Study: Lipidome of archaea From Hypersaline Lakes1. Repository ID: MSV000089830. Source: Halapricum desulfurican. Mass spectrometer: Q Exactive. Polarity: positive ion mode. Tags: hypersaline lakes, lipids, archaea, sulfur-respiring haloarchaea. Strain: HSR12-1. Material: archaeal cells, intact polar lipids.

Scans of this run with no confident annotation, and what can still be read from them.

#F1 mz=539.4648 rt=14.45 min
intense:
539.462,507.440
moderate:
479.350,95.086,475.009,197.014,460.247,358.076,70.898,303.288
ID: Neutral losses: CH4O to 507.440. Fragments with one fitting formula: 95.086 C7H11+.

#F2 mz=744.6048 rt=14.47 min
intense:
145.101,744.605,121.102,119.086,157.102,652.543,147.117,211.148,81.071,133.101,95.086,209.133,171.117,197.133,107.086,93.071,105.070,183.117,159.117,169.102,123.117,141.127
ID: Fragments with one fitting formula: 171.117 C13H15+, 169.102 C13H13+, 157.102 C12H13+, 145.101 C11H13+, 133.101 C10H13+, 123.117 C9H15+, 121.102 C9H13+, 119.086 C9H11+, 107.086 C8H11+, 105.070 C8H9+, 95.086 C7H11+, 93.071 C7H9+, 81.071 C6H9+.

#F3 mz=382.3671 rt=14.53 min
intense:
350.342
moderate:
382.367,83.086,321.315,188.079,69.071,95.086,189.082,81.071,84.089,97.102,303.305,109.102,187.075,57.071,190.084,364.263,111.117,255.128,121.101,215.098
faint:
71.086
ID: Ion formula C24H48NO2+; adduct and structure open.
